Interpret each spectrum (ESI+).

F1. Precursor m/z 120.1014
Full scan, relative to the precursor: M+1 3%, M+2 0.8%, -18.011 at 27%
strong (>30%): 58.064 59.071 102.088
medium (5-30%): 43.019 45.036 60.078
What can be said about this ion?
Composition C5H14NO2+; not identified further. A better scan would help confirm this. Retention time: 4.0 min.
Candidates for C5H13NO2 [M+H]+, with the chance of each: 1-hydroxy-2-(trimethylazaniumyl)ethanolate, C[N+](C)(C)CC([O-])O 17%; none of these 83%
Peak formulas, by exact mass: m/z 58.064 C3H8N+ loss of C2H6O2; m/z 43.019 C2H3O+ loss of C3H11NO

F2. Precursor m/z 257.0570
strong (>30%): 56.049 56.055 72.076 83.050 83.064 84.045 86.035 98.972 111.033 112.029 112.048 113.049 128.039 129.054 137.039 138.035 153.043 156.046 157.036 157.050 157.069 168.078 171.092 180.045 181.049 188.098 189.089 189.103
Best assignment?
Ion C8H14N2NaO4S+, likely [M+Na]+ of C8H14N2O4S; structure open. Another ion of the same compound would help confirm this. The spectrum may be mixed. Retention time: 4.0 min.
Peak formulas, by exact mass: m/z 180.045 C7H11NNaOS+ loss of CH3NO3; m/z 156.046 C5H11NNaOS+; m/z 138.035 C5H9NNaS+; m/z 137.039 C6H10NaS+; m/z 129.054 C6H9O3+; m/z 84.045 C4H6NO+; m/z 83.050 C5H7O+; m/z 56.049 C3H6N+

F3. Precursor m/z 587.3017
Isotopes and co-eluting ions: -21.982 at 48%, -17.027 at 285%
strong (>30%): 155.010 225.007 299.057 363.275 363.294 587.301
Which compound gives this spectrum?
Ion formula probably C26H49N2NaO9P+. Another ion of the same compound would help confirm this. Retention time: 4.0 min.

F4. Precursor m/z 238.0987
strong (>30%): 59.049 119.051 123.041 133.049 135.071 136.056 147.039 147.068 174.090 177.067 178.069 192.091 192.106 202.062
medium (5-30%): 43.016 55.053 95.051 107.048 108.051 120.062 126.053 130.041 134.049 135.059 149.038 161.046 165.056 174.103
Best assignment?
Low-mass fragments fit 59.049 C3H7O+, 55.053 C4H7+. Retention time: 3.9 min.

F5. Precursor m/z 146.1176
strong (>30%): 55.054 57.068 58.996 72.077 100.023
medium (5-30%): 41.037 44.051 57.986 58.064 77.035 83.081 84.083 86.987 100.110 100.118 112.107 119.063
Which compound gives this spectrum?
Composition C7H16NO2+; not identified further. A better scan would help confirm this. Some main peaks are unassigned, so the spectrum may be mixed. The spectrum may be mixed. Retention time: 4.0 min.

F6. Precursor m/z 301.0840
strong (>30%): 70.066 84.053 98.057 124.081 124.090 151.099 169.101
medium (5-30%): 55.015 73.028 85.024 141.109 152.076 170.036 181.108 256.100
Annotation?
Low-mass fragments fit 73.028 C3H5O2+, 70.066 C4H8N+. Often a marker: 70.066 (proline immonium); isomers are possible. The spectrum may be mixed. Retention time: 3.9 min.

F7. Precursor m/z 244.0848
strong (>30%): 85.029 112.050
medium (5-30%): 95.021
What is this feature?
Tentative formulas, best first: C10H15ClN3O2+ 0.25. Low-mass fragments fit 85.029 C4H5O2+. Retention time: 4.0 min.

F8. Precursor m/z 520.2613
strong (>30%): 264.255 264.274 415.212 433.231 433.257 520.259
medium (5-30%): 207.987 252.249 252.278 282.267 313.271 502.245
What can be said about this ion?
Composition C22H44NNaO9P+; not identified further. Another ion of the same compound would help confirm this. The spectrum may be mixed. Retention time: 4.0 min.

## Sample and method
Species: Homo sapiens
Instrument: ABI Sciex 6600 TripleTOF
This injection: material: Cultured cells; genotype: wild type; strain: PLC/PRF/5 (PLC) hepatocellular carcinoma cell line; chromatography: HILIC; ACQUITY UPLC BEH Amide (100 x 2.1mm,1.7um)
Dataset: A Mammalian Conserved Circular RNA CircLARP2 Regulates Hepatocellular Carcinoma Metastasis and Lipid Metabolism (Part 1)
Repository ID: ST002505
